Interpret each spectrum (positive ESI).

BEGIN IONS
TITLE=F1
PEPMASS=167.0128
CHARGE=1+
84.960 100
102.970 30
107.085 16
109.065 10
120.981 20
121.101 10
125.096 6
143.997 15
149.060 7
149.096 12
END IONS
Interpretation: Likely calcium adduct ion: CaC5H7N2O2+. Estimated probability 0.52. tR 165 s.

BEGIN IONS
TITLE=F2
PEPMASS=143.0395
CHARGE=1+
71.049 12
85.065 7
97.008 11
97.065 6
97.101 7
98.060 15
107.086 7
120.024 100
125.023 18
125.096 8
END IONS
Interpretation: Fragments with one fitting formula: 98.060 C5H8NO+, 97.065 C6H9O+, 71.049 C4H7O+. tR 165 s.

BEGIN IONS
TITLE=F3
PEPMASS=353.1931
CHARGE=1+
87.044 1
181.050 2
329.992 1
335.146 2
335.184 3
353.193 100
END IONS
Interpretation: C17H30NaO6+; most likely C17H30O6 as [M+Na]+. No structure assigned. Estimated probability 0.86. tR 165 s.
Annotated peaks: 87.044 = C4H7O2+ | 181.050 = C9H9O4+ | 335.184 = C17H28NaO5+ (loss of H2O) | 353.193 = precursor

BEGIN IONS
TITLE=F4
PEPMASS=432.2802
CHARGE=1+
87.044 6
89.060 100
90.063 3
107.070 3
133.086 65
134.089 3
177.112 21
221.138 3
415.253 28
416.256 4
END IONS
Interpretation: Likely Nonaethylene glycol, OCCOCCOCCOCCOCCOCCOCCOCCOCCO (C18H38O10, [M+NH4]+). Likely class: Organooxygen compounds. Estimated probability 0.88. tR 166 s.
Candidates for C18H38O10 [M+NH4]+, with the chance of each: Nonaethylene glycol, OCCOCCOCCOCCOCCOCCOCCOCCOCCO, p=0.88 | not listed, p=0.12
Annotated peaks: 87.044 = C4H7O2+ | 89.060 = C4H9O2+ (*CCOCCO) | 133.086 = C6H13O3+ (*CCOCCOCCO) | 177.112 = C8H17O4+ (*CCOCCOCCOCCO) | 415.253 = C18H39O10+ (loss of NH3)

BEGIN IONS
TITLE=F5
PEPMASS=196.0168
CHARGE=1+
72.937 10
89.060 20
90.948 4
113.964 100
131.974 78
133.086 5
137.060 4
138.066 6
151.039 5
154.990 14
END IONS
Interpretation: Likely iron adduct ion: FeC6H10N3O+. Estimated probability 0.73. tR 167 s.

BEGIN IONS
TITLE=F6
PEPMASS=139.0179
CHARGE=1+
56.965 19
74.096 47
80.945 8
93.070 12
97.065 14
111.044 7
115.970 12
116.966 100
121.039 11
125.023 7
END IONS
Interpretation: Unassigned. tR 169 s.

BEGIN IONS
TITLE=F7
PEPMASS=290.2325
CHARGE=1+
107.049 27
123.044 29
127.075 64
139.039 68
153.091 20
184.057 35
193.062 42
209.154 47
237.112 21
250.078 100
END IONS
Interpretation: Tentative composition C15H32NO4+. Estimated probability 0.56. tR 170 s.
Annotated peaks: 107.049 = C7H7O+ | 123.044 = C7H7O2+ | 127.075 = C7H11O2+ | 153.091 = C9H13O2+ | 209.154 = C13H21O2+ (loss of C2H11NO2)

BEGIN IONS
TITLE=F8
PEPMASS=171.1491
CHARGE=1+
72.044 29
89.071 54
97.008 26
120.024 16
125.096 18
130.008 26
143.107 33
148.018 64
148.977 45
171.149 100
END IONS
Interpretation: Ion formula C9H19N2O+; adduct and structure open. This scan alone may not settle the call. tR 172 s.

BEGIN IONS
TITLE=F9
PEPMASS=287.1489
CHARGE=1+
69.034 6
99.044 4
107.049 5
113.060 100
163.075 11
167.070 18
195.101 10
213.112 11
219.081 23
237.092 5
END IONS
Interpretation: Tentative composition C14H23O6+. Estimated probability 0.64. tR 172 s.
Candidates for C14H22O6 [M+H]+, with the chance of each: C=C(C)C(=O)OCCOCCOCCOC(=O)C(=C)C, p=0.11 | not listed, p=0.89
Annotated peaks: 69.034 = C4H5O+ | 99.044 = C5H7O2+ | 107.049 = C7H7O+ | 113.060 = C6H9O2+ | 167.070 = C9H11O3+ | 195.101 = C11H15O3+ (loss of C3H8O3) | 213.112 = C11H17O4+ (loss of C3H6O2)

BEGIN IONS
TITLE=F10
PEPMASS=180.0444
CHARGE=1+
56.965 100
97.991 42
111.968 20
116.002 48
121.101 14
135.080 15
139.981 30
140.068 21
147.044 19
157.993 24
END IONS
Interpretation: No annotation. tR 175 s.

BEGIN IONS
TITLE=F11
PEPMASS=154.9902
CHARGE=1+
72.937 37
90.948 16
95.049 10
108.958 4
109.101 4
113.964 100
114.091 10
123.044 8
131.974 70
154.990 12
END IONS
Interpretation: Reads as inorganic or metal-containing ion. Estimated probability 0.80. tR 175 s.

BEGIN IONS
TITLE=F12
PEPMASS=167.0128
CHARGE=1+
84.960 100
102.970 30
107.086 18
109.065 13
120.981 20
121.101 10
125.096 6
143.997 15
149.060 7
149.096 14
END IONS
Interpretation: Reads as inorganic or metal-containing ion. Estimated probability 0.80. tR 177 s.

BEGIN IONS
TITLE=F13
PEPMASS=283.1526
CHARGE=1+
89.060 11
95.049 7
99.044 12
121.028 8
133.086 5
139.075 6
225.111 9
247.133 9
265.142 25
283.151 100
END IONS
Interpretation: Mass differences fit H2O to 265.142, 2 H2O to 247.133. Fragments with one fitting formula: 133.086 C6H13O3+, 99.044 C5H7O2+, 95.049 C6H7O+, 89.060 C4H9O2+. Often a marker: 133.086 (polyethylene glycol unit), 89.060 (polyethylene glycol unit); isomers are possible. tR 181 s.

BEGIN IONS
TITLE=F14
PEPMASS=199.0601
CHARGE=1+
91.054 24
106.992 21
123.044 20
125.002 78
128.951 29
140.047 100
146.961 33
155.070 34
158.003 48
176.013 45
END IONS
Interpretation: C9H11O5+; most likely C9H10O5 as [M+H]+. No structure assigned. tR 184 s.

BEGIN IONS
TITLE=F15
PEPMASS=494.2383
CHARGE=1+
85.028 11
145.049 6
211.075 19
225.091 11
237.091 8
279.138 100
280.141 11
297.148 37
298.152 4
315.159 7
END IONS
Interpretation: C25H36NO9+; most likely C25H32O9 as [M+NH4]+. No structure assigned. Much of the strong signal is not assigned to this ion. tR 185 s.

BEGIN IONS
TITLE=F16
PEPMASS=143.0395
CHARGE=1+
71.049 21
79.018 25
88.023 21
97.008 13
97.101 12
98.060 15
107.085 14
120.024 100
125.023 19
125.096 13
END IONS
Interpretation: Fragments with one fitting formula: 98.060 C5H8NO+, 71.049 C4H7O+. tR 187 s.

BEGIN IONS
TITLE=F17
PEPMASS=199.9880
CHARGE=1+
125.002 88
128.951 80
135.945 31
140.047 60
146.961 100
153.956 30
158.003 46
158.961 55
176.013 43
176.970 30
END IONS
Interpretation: Likely iron adduct ion: FeC5H8N2O3+. Estimated probability 0.95. tR 187 s.

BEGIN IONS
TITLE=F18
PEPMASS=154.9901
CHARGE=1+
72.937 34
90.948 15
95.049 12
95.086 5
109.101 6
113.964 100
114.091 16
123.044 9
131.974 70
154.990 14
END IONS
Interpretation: Likely iron adduct ion: FeC4H7N2O+. Estimated probability 0.93. tR 187 s.

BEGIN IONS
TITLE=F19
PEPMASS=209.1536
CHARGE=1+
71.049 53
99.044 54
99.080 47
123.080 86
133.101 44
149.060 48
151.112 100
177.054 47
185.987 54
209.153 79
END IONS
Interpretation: C13H21O2+; most likely C13H20O2 as [M+H]+. No structure assigned. Estimated probability 0.84. tR 187 s.
Annotated peaks: 71.049 = C4H7O+ | 99.044 = C5H7O2+ | 99.080 = C6H11O+ | 123.080 = C8H11O+ (loss of C5H10O) | 133.101 = C10H13+ (loss of C3H8O2) | 151.112 = C10H15O+ (loss of C3H6O) | 209.153 = precursor

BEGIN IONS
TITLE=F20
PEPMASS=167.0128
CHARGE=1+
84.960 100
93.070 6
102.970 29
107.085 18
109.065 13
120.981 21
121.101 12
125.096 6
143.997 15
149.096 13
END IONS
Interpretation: Reads as inorganic or metal-containing ion. Estimated probability 0.80. tR 188 s.

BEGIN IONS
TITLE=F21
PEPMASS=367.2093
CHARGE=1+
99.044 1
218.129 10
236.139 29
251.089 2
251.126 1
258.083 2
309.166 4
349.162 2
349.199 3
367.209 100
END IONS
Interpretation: Tentatively delta14-9-PhytoF, CCC(O)C=CC(O)C1CC(O)C(CCCCCCCC(=O)O)O1 or a related isomer (C18H32O6, [M+Na]+). This scan alone may not settle the call. Estimated probability 0.52. tR 189 s.
Candidates for C18H32O6 [M+Na]+, with the chance of each: delta14-9-PhytoF, CCC(O)C=CC(O)C1CC(O)C(CCCCCCCC(=O)O)O1, p=0.12 | delta10-13-PhytoF, CCC1OC(C(O)C=CC(O)CCCCCCCC(=O)O)CC1O, p=0.05 | delta14-10-PhytoF, CCC(O)C=CC1OC(C(O)CCCCCCCC(=O)O)CC1O, p=0.05 | FA 18:2+4O, CCC(O)C1CC(O)C(C=CC(O)CCCCCCCC(=O)O)O1, p=0.05 | CCC(O)C1CC(O)C(CC=CCC(O)CCCCCC(=O)O)O1, p=0.04 | not listed, p=0.69
Annotated peaks: 251.089 = C11H16NaO5+ | 309.166 = C15H26NaO5+ (loss of C3H6O) | 349.199 = C18H30NaO5+ (loss of H2O) | 367.209 = precursor

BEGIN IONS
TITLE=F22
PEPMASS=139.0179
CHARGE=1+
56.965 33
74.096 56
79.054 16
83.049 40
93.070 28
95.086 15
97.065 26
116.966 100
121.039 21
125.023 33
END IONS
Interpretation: Unassigned. tR 191 s.

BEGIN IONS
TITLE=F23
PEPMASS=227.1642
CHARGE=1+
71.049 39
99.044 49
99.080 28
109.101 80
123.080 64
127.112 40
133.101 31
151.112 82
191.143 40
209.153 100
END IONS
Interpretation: C13H23O3+; most likely C13H22O3 as [M+H]+. No structure assigned. Estimated probability 0.89. tR 191 s.
Candidates for C13H22O3 [M+H]+, with the chance of each: 6,6-dimethyl-2,5,10-undecanetrione, CC(=O)CCCC(C)(C)C(=O)CCC(C)=O, p=0.17 | not listed, p=0.83
Annotated peaks: 71.049 = C4H7O+ | 99.044 = C5H7O2+ | 99.080 = C6H11O+ | 109.101 = C8H13+ | 123.080 = C8H11O+ | 127.112 = C8H15O+ | 133.101 = C10H13+ (loss of C3H10O3) | 151.112 = C10H15O+ (loss of C3H8O2) | 191.143 = C13H19O+ (loss of 2 H2O) | 209.153 = C13H21O2+ (loss of H2O)

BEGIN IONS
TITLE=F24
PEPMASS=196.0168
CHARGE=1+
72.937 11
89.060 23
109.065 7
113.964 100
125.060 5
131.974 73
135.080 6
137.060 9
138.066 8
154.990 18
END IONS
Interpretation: Likely iron adduct ion: FeC6H10N3O+. Estimated probability 0.60. tR 192 s.

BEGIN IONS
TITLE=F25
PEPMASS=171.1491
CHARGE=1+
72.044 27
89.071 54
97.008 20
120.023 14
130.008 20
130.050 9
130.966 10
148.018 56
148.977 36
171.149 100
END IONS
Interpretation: Tentative composition C9H19N2O+. This scan alone may not settle the call. tR 197 s.

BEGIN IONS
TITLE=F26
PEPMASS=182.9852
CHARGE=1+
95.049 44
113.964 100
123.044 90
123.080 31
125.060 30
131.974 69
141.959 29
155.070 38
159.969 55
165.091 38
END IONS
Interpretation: Likely iron adduct ion: FeC5H7N2O2+. Estimated probability 0.88. tR 204 s.

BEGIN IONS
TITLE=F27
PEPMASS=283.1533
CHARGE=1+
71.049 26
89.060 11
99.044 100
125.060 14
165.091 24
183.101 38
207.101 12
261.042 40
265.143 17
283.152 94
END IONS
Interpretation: Mass differences fit H2O to 265.143. Fragments with one fitting formula: 125.060 C7H9O2+, 99.044 C5H7O2+, 89.060 C4H9O2+, 71.049 C4H7O+. tR 205 s.

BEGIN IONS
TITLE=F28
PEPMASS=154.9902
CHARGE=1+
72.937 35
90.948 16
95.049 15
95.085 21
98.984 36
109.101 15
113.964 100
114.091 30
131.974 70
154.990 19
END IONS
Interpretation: Reads as inorganic or metal-containing ion. Estimated probability 0.80. tR 210 s.

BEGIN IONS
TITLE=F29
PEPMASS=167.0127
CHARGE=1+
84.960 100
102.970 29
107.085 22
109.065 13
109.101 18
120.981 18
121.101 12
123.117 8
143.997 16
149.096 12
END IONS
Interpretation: Likely calcium adduct ion: CaC5H7N2O2+. Estimated probability 0.54. tR 212 s.

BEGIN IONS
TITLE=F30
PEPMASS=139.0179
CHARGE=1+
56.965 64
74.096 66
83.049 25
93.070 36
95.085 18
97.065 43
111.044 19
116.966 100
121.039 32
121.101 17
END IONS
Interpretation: Unknown. tR 214 s.

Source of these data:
Source given for the study: built environment
Instrument: Q Exactive
Run details: material: metal surface swab; surface location: ancient_lab_1055A_doorhandle; setting: research building; method: C18 positive ESI Q Exactive Plus; extract: 50% ethanol
Title: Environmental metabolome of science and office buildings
Keywords: built environment
